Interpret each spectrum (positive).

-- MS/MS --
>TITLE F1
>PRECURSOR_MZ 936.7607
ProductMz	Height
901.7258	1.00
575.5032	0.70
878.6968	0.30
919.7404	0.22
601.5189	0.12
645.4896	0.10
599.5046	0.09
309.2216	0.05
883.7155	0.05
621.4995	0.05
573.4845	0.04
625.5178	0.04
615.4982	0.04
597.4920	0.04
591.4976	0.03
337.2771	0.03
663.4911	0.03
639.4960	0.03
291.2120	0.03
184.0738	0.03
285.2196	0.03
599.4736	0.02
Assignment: Ion formula probably C57H103NNaO7+. Another ion of the same compound would help confirm this. Estimated probability 0.85. Retention 9.1 min.

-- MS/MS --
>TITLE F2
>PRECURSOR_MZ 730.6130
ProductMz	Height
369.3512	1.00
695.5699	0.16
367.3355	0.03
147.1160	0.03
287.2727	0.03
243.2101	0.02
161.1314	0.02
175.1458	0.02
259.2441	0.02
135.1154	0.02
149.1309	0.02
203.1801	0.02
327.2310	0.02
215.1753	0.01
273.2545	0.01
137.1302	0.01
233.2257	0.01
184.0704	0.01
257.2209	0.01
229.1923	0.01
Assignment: Probably CE 22:6;O, C49H76O3, as [M+NH4]+. Estimated probability 0.85. Retention 9.2 min.

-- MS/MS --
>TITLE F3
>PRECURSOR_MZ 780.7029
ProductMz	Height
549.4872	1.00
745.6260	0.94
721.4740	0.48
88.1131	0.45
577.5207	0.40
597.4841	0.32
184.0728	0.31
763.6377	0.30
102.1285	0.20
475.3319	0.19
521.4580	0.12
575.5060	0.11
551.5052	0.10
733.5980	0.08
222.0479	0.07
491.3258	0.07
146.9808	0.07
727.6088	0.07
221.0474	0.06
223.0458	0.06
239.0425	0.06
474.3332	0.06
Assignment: Low-mass fragments fit 102.1285 C6H16N+, 88.1131 C5H14N+. Retention 9.3 min.

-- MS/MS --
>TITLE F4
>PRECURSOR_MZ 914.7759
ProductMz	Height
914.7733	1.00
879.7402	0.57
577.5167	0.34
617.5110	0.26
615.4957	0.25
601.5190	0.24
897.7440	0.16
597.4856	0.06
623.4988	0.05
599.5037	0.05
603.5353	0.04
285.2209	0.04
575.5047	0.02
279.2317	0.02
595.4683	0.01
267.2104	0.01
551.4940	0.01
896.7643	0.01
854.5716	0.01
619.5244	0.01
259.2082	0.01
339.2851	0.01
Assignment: Main product ions: 879.7402 C57H99O6+, 617.5110 C39H69O5+, 577.5167 C37H69O4+. Ion formula probably C57H104NO7+. Retention 9.4 min.

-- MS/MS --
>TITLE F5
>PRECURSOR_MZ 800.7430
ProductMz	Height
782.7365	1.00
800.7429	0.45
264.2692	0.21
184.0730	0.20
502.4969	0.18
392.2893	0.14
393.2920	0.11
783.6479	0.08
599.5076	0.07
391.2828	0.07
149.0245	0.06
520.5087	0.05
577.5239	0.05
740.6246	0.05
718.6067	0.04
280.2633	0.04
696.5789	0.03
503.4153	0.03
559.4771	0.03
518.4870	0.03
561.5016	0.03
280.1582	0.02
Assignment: C52H98NO4+; most likely C52H97NO4 as [M+H]+. No structure assigned. Estimated probability 0.86. Retention 9.4 min.
Structure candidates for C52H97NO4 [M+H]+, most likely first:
18% CCCCCC=CCC=CCCCCCCCC(=O)OCC(NC(=O)CCCCCCCCCCCCCCC)C(O)C=CCCCCCCCCCCCCC (in silico)
82% other

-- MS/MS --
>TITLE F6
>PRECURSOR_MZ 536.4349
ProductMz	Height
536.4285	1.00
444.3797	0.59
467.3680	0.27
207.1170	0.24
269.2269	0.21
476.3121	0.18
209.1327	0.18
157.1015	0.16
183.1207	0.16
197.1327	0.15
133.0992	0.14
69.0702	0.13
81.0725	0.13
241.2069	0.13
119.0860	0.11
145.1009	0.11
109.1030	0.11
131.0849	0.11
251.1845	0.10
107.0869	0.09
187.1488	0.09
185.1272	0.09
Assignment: Low-mass fragments fit 157.1015 C12H13+, 119.0860 C9H11+, 69.0702 C5H9+. Retention 9.5 min.

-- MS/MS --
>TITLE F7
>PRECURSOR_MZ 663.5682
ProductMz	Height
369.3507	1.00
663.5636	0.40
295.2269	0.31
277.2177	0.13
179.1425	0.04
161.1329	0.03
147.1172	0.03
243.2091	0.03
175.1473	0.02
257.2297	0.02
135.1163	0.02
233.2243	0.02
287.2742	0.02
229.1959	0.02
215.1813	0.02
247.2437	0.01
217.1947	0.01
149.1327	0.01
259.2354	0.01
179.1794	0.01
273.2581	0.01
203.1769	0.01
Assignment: Fragment formulas: 369.3507 C27H45+, 295.2269 C18H31O3+, 277.2177 C18H29O2+, 179.1425 C12H19O+. C45H75O3+; most likely C45H74O3 as [M+H]+. No structure assigned. Class: Steroids and steroid derivatives. Estimated probability 1.00. Retention 9.5 min.
Structure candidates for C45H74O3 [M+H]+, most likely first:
14% CCCCCc1oc(CCCCCCC(=O)OC2CCC3(C)C(=CCC4C3CCC3(C)C(C(C)CCCC(C)C)CCC43)C2)c(C)c1C
86% other

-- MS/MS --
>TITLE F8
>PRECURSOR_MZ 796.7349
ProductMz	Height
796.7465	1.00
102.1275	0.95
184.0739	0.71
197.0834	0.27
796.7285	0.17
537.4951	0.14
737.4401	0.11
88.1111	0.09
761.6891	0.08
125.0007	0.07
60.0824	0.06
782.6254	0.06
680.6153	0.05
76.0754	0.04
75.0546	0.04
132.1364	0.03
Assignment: Low-mass fragments fit 102.1275 C6H16N+, 88.1111 C5H14N+. Retention 9.5 min.

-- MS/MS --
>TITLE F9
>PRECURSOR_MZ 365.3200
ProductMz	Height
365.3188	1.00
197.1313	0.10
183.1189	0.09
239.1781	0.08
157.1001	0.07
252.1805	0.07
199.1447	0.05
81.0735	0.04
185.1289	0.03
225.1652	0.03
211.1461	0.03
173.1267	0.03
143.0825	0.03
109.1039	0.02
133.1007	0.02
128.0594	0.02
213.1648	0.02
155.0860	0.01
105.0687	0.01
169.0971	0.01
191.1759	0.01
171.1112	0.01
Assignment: Ion formula C27H41+; adduct and structure open. This scan alone may not settle the call. Retention 9.6 min.

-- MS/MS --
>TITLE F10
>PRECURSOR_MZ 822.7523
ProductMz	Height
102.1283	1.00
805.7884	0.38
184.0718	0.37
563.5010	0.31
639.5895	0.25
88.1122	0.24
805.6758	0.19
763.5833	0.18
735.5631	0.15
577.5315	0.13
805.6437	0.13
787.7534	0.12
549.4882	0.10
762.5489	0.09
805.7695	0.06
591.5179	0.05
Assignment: Low-mass fragments fit 102.1283 C6H16N+, 88.1122 C5H14N+. Retention 9.6 min.

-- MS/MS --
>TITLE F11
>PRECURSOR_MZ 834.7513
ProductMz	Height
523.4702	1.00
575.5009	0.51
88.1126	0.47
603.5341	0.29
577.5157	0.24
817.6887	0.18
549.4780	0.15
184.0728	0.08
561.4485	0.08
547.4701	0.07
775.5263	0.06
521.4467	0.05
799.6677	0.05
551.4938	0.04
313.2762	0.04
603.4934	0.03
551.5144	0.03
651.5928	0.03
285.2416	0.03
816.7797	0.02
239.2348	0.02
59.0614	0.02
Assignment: Ion formula probably C52H100NO6+. Estimated probability 0.63. Retention 9.6 min.

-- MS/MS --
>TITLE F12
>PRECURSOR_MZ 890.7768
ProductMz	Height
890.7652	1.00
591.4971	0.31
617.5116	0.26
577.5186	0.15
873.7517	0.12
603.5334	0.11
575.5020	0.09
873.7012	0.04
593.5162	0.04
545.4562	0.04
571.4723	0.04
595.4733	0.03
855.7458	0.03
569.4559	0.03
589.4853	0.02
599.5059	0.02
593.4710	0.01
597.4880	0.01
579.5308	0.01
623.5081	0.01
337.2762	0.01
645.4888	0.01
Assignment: Main product ions: 617.5116 C39H69O5+, 591.4971 C37H67O5+. Ion formula probably C55H104NO7+. Retention 9.6 min.

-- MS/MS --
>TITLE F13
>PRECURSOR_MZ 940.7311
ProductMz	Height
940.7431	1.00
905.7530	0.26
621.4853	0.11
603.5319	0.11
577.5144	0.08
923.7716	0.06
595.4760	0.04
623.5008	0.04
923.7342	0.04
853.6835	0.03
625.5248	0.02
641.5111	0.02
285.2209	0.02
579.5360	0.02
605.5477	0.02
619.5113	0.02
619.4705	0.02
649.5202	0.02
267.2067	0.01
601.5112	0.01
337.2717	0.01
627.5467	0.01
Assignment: Fragment formulas: 623.5008 C41H67O4+, 621.4853 C41H65O4+, 603.5319 C39H71O4+, 577.5144 C37H69O4+. Ion formula C61H98NO6+; adduct and structure open. Class: Glycerolipids. Estimated probability 0.93. Retention 9.6 min.

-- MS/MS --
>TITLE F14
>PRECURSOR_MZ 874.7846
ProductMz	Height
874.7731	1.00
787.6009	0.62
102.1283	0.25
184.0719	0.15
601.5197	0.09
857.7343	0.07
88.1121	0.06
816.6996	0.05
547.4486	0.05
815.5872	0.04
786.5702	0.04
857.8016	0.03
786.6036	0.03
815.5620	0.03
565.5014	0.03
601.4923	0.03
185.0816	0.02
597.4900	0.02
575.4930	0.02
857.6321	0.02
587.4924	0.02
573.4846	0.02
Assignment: Ion formula probably C55H104NO6+. The call may need more than this one scan. Retention 9.7 min.

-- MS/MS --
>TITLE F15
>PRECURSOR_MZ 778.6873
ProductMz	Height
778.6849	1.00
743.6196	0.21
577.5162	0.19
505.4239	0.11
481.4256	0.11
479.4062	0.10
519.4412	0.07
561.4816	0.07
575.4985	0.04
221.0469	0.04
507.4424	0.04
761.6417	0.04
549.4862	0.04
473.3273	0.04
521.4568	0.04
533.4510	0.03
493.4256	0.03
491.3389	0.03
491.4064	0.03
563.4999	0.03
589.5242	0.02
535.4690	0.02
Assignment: Ion formula C48H92NO6+; adduct and structure open. Class: Glycerolipids. Estimated probability 1.00. Retention 9.8 min.

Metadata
Method: positive mode
Run type: pooled QC
Data set: Metabolomics Workbench ST000669 - GNPS - Characterization of Retinal Exudates in Coats Disease - lipid profile
